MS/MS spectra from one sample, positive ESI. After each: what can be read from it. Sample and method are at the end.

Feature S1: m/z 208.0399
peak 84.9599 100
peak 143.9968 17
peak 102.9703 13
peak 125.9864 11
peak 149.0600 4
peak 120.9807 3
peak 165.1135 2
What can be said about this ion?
Reads as calcium adduct ion (CaC7H10N3O2+). Confidence 0.80. Retention time: 2.1 min.

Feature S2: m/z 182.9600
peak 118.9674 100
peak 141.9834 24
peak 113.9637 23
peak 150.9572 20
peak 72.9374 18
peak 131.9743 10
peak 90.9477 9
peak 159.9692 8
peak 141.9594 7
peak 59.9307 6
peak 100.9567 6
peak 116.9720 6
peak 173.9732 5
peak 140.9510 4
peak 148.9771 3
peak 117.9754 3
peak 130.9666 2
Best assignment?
Reads as inorganic or metal-containing ion. Confidence 0.80. Retention time: 2.3 min.

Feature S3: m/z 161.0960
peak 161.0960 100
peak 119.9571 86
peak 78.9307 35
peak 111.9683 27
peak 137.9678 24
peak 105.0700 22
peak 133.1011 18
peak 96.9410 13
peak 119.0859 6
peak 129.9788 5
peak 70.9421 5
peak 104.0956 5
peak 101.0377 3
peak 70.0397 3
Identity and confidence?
Ion formula probably C11H13O+. This ion alone may not settle the call. Retention time: 2.3 min.

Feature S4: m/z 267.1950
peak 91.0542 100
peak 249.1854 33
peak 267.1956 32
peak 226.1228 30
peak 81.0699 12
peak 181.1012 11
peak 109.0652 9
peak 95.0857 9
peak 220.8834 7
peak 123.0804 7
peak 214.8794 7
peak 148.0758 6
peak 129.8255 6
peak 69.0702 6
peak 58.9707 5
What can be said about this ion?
Composition C16H27O3+; not identified further. A better scan would help confirm this. Confidence 0.94. Retention time: 2.3 min.
Structure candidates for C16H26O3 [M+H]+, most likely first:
- 7% 3-[(E)-dodec-1-enyl]oxolane-2,5-dione, CCCCCCCCCCC=CC1CC(=O)OC1=O
- 3% 3,4-Dimethyl-5-propyl-2-furanheptanoic acid, CCCc1oc(CCCCCCC(=O)O)c(C)c1C
- 3% CCCCCCCCCCC(=O)OCc1ccco1 (in silico)
- 87% something else
Annotated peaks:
- 267.1956 C16H27O3+ (precursor)
- 249.1854 C16H25O2+ (H2O lost)
- 123.0804 C8H11O+ (C8H16O2 lost)
- 109.0652 C7H9O+ (C9H18O2 lost)
- 95.0857 C7H11+ (C9H16O3 lost)
- 91.0542 C7H7+ (C9H20O3 lost)
- 81.0699 C6H9+ (C10H18O3 lost)
- 69.0702 C5H9+ (C11H18O3 lost)

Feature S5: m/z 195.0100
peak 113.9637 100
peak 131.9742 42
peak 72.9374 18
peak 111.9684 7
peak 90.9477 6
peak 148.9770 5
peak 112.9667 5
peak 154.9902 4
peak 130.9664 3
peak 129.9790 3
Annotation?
Reads as inorganic or metal-containing ion. Confidence 0.80. Retention time: 2.4 min.

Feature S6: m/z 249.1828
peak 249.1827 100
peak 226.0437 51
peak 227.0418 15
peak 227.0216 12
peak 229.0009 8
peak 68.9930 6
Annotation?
Composition C14H26NaO2+; not identified further. This ion alone may not settle the call. Retention time: 2.4 min.

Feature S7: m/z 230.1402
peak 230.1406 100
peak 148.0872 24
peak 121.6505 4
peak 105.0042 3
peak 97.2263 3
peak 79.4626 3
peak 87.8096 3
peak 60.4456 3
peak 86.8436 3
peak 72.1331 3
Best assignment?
Composition C12H16N5+; not identified further. A better scan would help confirm this. Retention time: 5.7 min.

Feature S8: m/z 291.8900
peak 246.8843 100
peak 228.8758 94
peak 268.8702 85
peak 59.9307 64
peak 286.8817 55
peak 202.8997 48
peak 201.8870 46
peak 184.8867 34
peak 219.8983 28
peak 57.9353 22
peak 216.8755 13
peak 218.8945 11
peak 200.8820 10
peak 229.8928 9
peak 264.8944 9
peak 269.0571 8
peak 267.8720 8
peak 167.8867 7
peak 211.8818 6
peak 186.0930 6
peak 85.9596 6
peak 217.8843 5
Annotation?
Reads as inorganic or metal-containing ion. Confidence 0.80. Retention time: 6.1 min.

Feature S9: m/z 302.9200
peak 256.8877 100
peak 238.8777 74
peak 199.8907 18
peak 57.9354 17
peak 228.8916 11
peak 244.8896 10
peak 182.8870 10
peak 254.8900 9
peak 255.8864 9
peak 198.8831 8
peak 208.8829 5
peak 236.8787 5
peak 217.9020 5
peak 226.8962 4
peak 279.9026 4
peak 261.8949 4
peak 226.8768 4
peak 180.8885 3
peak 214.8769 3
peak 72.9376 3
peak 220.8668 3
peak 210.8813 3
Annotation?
Reads as inorganic or metal-containing ion. Confidence 0.80. Retention time: 6.1 min.

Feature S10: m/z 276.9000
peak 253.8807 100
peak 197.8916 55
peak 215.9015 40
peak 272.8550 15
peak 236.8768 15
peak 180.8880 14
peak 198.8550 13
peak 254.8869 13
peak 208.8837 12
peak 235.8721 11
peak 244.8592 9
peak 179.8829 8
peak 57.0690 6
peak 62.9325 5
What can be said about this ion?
Reads as inorganic or metal-containing ion. Confidence 0.80. Retention time: 6.3 min.

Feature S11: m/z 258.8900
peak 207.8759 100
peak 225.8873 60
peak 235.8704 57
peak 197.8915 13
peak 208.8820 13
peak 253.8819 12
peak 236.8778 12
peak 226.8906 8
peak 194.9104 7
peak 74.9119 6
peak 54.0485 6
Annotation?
Reads as inorganic or metal-containing ion. Confidence 0.80. Retention time: 6.4 min.

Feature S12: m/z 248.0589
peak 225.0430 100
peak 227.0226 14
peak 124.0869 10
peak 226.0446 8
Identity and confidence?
Reads as siloxane background ion. Confidence 0.95. Retention time: 10.6 min.

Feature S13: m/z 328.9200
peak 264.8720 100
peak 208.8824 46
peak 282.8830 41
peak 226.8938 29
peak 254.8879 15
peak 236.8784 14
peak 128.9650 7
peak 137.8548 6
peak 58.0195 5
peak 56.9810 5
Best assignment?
Reads as inorganic or metal-containing ion. Confidence 0.80. Retention time: 10.8 min.

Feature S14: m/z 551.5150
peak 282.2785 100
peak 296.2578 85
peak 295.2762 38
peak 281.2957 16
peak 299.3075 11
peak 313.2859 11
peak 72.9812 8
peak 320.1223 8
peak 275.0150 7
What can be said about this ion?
Ion formula probably C34H67N2O3+. Confidence 0.84. Retention time: 11.3 min.
Annotated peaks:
- 313.2859 C18H37N2O2+
- 296.2578 C18H34NO2+
- 282.2785 C18H36NO+
- 281.2957 C18H37N2+

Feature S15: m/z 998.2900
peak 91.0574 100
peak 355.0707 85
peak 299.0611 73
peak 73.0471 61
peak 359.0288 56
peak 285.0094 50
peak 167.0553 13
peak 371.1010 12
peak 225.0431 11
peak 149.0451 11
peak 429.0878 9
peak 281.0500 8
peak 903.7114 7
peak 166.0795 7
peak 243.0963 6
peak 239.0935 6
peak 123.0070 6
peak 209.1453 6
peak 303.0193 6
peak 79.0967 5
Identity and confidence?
Reads as siloxane background ion. Confidence 0.95. Retention time: 12.3 min.

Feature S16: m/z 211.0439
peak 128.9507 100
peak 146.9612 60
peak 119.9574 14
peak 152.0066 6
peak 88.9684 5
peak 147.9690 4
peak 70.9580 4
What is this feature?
Reads as inorganic or metal-containing ion. Confidence 0.80. Retention time: 12.7 min.

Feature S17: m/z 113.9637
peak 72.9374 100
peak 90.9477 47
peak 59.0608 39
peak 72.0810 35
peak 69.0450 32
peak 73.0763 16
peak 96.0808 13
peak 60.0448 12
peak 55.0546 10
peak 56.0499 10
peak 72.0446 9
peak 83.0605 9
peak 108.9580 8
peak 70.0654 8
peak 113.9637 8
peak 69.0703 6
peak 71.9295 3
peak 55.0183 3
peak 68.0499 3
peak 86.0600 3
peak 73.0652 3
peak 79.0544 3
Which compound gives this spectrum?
Reads as iron adduct ion (FeC2H4NO+). Confidence 0.97. Retention time: 13.8 min.

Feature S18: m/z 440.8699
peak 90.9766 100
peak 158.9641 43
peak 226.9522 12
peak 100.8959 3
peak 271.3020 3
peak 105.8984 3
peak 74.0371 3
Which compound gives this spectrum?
Reads as inorganic or metal-containing ion. Confidence 0.80. Retention time: 13.8 min.

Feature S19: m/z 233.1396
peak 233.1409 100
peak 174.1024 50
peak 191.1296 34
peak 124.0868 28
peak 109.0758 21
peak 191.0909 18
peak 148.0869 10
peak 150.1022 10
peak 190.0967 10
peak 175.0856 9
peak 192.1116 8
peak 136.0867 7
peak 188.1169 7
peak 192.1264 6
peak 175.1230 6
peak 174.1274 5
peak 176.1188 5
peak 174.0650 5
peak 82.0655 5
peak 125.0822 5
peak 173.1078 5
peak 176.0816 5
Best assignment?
Ion formula probably C12H17N4O+. Confidence 0.78. Retention time: 13.8 min.
Annotated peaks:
- 233.1409 C12H17N4O+ (precursor)
- 192.1264 C11H16N2O+•
- 191.1296 C10H15N4+ (C2H2O lost)
- 190.0967 C10H12N3O+ (C2H5N lost)
- 176.1188 C10H14N3+ (C2H3NO lost)
- 176.0816 C9H10N3O+ (C3H7N lost)
- 175.1230 C11H15N2+ (CH2N2O lost)
- 175.0856 C10H11N2O+ (C2H6N2 lost)
- 174.1024 C10H12N3+ (C2H5NO lost)
- 173.1078 C11H13N2+ (CH4N2O lost)
- 150.1022 C8H12N3+ (C4H5NO lost)
- 148.0869 C8H10N3+ (C4H7NO lost)
- 136.0867 C7H10N3+ (C5H7NO lost)
- 125.0822 C5H9N4+ (C7H8O lost)
- 124.0868 C6H10N3+ (C6H7NO lost)
- 109.0758 C6H9N2+ (C6H8N2O lost)
- 82.0655 C5H8N+ (C7H9N3O lost)

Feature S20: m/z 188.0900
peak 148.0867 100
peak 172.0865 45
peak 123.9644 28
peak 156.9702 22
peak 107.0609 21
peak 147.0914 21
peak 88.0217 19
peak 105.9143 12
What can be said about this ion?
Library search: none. Formula: undetermined. Retention time: 13.9 min.

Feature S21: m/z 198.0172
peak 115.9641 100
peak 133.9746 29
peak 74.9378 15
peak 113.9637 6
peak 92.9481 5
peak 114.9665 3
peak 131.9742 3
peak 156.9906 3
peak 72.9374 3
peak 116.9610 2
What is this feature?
Reads as inorganic or metal-containing ion. Confidence 0.80. Retention time: 14.1 min.

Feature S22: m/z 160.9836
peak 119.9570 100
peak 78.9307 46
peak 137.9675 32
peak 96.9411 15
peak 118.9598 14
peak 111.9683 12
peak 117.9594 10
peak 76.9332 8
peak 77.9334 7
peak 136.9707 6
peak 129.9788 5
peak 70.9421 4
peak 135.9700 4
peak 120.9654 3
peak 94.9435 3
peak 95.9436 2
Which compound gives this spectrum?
Reads as inorganic or metal-containing ion. Confidence 0.80. Retention time: 14.1 min.

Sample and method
MS platform: Q Exactive
Sample: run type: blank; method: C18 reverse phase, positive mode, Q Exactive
Data set: ONR Primary - Stool
Tags: sleep, GNPS, ONR, Stool, Metabolomics
Accession: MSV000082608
